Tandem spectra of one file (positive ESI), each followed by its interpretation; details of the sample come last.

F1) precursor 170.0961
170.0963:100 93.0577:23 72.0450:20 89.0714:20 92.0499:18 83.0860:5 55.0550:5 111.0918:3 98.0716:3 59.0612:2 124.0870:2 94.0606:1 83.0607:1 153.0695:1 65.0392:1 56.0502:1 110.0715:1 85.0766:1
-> Composition C12H12N+; not identified further. RT = 219 s

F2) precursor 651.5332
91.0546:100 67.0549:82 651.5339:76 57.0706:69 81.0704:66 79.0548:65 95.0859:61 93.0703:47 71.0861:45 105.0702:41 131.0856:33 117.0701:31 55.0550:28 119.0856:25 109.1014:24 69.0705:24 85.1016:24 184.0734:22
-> Best ion formula, uncertain: C43H71O4+. RT = 219 s.
Assigned peaks: 55.0550: C4H7+; 57.0706: C4H9+; 67.0549: C5H7+; 69.0705: C5H9+; 71.0861: C5H11+; 79.0548: C6H7+; 81.0704: C6H9+; 85.1016: C6H13+; 91.0546: C7H7+; 93.0703: C7H9+; 95.0859: C7H11+; 105.0702: C8H9+; 109.1014: C8H13+; 117.0701: C9H9+; 119.0856: C9H11+; 131.0856: C10H11+; 184.0734: C9H12O4+•; 651.5339: C43H71O4+ precursor

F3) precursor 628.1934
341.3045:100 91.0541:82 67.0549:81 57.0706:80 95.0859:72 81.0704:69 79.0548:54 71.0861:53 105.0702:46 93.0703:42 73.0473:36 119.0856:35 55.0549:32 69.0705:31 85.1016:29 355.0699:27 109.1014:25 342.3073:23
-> Reads as siloxane background ion. This scan alone may not settle the call. RT = 219 s

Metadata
Species: Mus musculus
Mass spectrometer: Q Exactive
Preparation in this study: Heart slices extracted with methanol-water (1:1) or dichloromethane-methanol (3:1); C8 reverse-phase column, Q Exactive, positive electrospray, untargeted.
Sample metadata: method: C8 column, positive mode, Q Exactive; extract: methanol-water (1:1); latitude and longitude as deposited: 35.19 N, 97.44 W; material: heart slices
Data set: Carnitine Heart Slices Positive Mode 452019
